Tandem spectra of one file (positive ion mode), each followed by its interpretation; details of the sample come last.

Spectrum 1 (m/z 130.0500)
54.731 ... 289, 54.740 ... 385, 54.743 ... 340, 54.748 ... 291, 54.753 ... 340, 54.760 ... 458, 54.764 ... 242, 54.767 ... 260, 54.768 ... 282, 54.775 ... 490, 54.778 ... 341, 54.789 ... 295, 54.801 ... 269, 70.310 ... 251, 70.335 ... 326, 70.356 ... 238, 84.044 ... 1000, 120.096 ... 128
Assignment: Ion formula C5H8NO3+; adduct and structure open. A better scan would help confirm this. Much of the strong signal is not assigned to this ion. RT = 6.1 min

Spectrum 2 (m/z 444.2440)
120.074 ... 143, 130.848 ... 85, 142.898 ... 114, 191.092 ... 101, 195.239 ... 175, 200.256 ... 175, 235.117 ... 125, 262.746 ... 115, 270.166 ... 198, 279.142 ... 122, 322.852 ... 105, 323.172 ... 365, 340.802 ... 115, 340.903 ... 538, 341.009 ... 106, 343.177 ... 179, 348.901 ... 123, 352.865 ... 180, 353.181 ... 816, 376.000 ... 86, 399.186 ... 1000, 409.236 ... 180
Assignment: Neutral losses: C2H7N to 399.186, C3H9NO2 to 353.181. Formula: undetermined. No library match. RT = 5.1 min

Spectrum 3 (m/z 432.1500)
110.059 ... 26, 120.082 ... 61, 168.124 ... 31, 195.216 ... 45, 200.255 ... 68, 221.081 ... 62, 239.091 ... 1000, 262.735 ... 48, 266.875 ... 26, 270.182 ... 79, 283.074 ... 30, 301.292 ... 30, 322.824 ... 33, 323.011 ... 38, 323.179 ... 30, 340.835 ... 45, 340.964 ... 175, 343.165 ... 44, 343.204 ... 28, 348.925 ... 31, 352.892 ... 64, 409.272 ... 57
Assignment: Ion formula probably C18H26NO11+. RT = 5.0 min.
Fragment ions: 221.081 = C12H13O4+; 239.091 = C12H15O5+

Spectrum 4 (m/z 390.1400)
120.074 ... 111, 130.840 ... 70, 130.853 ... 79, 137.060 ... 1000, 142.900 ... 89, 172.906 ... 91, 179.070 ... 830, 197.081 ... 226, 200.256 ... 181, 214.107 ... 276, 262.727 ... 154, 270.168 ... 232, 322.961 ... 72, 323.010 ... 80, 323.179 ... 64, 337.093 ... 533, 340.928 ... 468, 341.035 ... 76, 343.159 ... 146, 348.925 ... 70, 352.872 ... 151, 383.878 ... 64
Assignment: Ion formula C16H24NO10+; adduct and structure open. A better scan would help confirm this. RT = 4.6 min.
Fragment ions: 137.060 = C8H9O2+; 179.070 = C10H11O3+; 197.081 = C10H13O4+; 214.107 = C10H16NO4+

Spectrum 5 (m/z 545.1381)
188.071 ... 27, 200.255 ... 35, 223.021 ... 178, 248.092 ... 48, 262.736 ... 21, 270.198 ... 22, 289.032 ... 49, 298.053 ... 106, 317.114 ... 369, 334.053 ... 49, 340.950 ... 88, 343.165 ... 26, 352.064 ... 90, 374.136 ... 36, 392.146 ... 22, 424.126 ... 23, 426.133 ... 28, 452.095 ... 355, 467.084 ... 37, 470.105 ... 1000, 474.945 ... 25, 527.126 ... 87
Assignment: C21H29N4O9S2+; most likely C21H28N4O9S2 as [M+H]+. No structure assigned. Likely class: Carboxylic acids and derivatives. RT = 4.6 min.
Possible structures for C21H28N4O9S2 [M+H]+ (probability): NC(CSSCC(NC(=O)CCC(NC(=O)Cc1ccccc1)C(=O)O)C(=O)NCC(=O)O)C(=O)O (in silico) 0.17; none of these 0.83
Fragment ions: 317.114 = C17H21N2S2+; 452.095 = C19H22N3O6S2+ loss of C2H7NO3; 527.126 = C21H27N4O8S2+ loss of H2O

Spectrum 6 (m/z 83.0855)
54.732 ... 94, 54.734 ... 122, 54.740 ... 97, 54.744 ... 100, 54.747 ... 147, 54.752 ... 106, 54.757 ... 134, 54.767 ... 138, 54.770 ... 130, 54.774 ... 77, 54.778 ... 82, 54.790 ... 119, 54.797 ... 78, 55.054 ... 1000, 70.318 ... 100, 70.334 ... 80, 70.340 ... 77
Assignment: Ion formula C6H11+; adduct and structure open. A better scan would help confirm this. RT = 5.7 min.
Fragment ions: 55.054 = C4H7+ loss of C2H4

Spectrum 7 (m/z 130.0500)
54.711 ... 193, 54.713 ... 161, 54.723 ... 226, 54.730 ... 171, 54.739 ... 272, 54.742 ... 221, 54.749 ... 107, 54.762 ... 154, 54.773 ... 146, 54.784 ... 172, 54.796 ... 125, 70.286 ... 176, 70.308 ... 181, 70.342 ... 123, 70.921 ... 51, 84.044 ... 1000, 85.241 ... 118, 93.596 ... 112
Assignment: Ion formula C5H8NO3+; adduct and structure open. Possibly formed in the source. Much of the strong signal is not assigned to this ion. RT = 5.3 min

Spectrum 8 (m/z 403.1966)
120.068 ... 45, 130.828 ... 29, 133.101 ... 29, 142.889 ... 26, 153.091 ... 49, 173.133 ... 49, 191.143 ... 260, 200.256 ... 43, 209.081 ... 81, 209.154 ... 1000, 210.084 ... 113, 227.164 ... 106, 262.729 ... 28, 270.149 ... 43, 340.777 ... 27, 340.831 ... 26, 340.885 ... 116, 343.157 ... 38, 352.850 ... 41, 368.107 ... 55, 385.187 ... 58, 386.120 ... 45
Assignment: Ion formula probably C19H31O9+. RT = 4.7 min.
Fragment ions: 153.091 = C9H13O2+; 173.133 = C13H17+; 191.143 = C13H19O+; 209.081 = C11H13O4+; 209.154 = C13H21O2+; 227.164 = C13H23O3+

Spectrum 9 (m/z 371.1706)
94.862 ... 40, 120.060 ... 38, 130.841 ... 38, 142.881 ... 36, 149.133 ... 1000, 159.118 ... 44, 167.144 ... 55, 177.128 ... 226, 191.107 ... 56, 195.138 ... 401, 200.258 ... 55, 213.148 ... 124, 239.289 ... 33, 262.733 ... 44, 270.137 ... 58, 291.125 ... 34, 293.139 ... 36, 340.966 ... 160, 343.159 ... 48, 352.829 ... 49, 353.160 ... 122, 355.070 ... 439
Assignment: Ion formula probably C18H27O8+. A better scan would help confirm this. RT = 6.4 min.
Fragment ions: 149.133 = C11H17+; 177.128 = C12H17O+; 191.107 = C12H15O2+; 195.138 = C12H19O2+; 213.148 = C12H21O3+

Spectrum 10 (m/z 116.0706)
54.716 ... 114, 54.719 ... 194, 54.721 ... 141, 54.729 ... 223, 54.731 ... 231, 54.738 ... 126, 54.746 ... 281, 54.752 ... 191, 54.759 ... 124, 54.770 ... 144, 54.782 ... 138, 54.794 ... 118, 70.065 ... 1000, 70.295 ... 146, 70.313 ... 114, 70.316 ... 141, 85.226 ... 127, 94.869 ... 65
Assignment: Ion formula C5H10NO2+; adduct and structure open. A better scan would help confirm this. Much of the strong signal is not assigned to this ion. RT = 5.1 min

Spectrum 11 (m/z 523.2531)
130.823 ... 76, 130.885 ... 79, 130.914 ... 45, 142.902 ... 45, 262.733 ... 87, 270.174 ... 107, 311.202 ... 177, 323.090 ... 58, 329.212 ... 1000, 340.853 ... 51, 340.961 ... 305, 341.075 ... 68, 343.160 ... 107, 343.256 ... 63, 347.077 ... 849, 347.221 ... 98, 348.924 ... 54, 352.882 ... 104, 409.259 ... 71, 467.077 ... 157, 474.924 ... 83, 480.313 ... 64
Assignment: Ion formula probably C27H39O10+. Much of the strong signal is not assigned to this ion. RT = 6.3 min

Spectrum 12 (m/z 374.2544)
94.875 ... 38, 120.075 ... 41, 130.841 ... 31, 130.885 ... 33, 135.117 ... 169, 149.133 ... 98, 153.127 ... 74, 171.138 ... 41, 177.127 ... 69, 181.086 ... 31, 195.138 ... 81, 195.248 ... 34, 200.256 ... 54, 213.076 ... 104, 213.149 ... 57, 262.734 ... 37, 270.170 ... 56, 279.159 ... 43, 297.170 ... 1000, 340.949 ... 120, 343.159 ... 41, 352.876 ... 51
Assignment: Ion formula probably C19H36NO6+. RT = 6.6 min.
Fragment ions: 135.117 = C10H15+; 149.133 = C11H17+; 153.127 = C10H17O+; 171.138 = C10H19O2+; 177.127 = C12H17O+; 195.138 = C12H19O2+; 270.170 = C14H24NO4+; 279.159 = C16H23O4+ loss of C3H13NO2; 297.170 = C16H25O5+ loss of C3H11NO

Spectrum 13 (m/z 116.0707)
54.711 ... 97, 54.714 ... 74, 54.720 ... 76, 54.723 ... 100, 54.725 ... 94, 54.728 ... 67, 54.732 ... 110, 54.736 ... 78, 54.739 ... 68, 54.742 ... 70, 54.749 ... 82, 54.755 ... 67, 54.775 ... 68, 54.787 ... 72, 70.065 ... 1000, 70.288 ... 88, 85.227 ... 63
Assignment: C5H10NO2+; most likely C5H9NO2 as [M+H]+. No structure assigned. Likely class: Carboxylic acids and derivatives. A better scan would help confirm this. RT = 5.1 min.
Possible structures for C5H9NO2 [M+H]+ (probability): Proline, O=C(O)C1CCCN1 0.33; Allylglycine, C=CCC(N)C(=O)O 0.04; none of these 0.63
Fragment ions: 70.065 = C4H8N+ loss of CH2O2

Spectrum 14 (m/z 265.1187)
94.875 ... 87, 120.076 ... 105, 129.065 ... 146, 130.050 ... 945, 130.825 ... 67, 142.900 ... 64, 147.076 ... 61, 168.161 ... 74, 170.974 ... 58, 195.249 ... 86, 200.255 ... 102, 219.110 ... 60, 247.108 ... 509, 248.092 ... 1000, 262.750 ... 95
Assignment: Likely Phenylacetylglutamine, NC(=O)CCC(NC(=O)Cc1ccccc1)C(=O)O (C13H16N2O4, [M+H]+). Likely class: Carboxylic acids and derivatives. RT = 5.2 min.
Possible structures for C13H16N2O4 [M+H]+ (probability): Phenylacetylglutamine, NC(=O)CCC(NC(=O)Cc1ccccc1)C(=O)O 0.81; none of these 0.19
Fragment ions: 129.065 = C5H9N2O2+; 130.050 = C5H8NO3+ from *C(CCC(N)=O)C(=O)O; 147.076 = C5H11N2O3+ from *NC(CCC(N)=O)C(=O)O; 247.108 = C13H15N2O3+ loss of H2O; 248.092 = C13H14NO4+ loss of NH3

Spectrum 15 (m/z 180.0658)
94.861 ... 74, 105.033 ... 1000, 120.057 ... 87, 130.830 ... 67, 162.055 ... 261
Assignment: Ion formula probably C9H10NO3+. RT = 6.5 min.
Fragment ions: 105.033 = C7H5O+ loss of C2H5NO2; 162.055 = C9H8NO2+ loss of H2O

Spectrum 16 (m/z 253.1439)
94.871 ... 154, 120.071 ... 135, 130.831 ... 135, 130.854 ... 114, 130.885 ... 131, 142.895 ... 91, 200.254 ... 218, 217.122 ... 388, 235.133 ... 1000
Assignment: C14H21O4+; most likely C14H20O4 as [M+H]+. No structure assigned. A better scan would help confirm this. RT = 5.9 min.
Fragment ions: 217.122 = C14H17O2+ loss of 2 H2O; 235.133 = C14H19O3+ loss of H2O

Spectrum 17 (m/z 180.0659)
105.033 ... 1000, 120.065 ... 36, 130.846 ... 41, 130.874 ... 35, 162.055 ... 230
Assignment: Ion formula probably C9H10NO3+. RT = 5.7 min.
Fragment ions: 105.033 = C7H5O+ loss of C2H5NO2; 162.055 = C9H8NO2+ loss of H2O

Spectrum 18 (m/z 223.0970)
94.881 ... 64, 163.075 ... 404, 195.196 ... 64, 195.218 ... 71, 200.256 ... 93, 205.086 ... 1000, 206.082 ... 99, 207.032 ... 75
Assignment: Ion formula probably C12H15O4+. RT = 5.1 min.
Fragment ions: 163.075 = C10H11O2+ loss of C2H4O2; 205.086 = C12H13O3+ loss of H2O

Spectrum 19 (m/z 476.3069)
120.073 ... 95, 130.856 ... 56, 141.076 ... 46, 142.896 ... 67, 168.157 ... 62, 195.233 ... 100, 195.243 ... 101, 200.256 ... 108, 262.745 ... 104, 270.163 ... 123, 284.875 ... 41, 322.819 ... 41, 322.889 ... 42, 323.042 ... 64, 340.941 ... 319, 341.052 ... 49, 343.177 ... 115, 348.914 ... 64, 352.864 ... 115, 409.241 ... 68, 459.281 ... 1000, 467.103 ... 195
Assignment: Ion formula probably C21H42N5O7+. RT = 5.4 min

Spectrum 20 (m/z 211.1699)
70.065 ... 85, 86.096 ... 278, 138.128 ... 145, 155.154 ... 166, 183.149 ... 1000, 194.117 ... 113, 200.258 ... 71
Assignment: Formula: undetermined. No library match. RT = 5.4 min

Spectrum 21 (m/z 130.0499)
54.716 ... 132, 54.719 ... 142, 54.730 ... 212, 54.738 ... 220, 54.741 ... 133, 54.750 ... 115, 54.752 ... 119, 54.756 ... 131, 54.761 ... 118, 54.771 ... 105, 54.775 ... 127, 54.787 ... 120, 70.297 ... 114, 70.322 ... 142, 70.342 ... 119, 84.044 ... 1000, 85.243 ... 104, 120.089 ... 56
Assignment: Ion formula C5H8NO3+; adduct and structure open. A better scan would help confirm this. Much of the strong signal is not assigned to this ion. RT = 5.3 min

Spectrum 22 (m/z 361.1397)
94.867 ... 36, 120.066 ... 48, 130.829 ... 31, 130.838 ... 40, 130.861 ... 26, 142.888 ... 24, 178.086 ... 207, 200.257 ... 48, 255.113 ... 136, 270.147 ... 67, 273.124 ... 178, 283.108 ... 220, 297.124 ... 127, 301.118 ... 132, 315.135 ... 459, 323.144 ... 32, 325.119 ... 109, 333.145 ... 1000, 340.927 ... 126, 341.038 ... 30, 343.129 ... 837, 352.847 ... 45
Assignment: C18H21N2O6+; most likely C18H20N2O6 as [M+H]+. No structure assigned. RT = 5.6 min

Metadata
Species: Homo sapiens
Mass spectrometer: LTQ Orbitrap
Study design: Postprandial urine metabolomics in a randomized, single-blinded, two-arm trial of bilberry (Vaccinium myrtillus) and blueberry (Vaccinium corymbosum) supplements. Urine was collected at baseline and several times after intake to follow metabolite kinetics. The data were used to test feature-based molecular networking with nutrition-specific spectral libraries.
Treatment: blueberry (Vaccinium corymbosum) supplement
Material: urine
Time: 360 min
Method: positive ionization, DDA, LTQ Orbitrap
Dataset: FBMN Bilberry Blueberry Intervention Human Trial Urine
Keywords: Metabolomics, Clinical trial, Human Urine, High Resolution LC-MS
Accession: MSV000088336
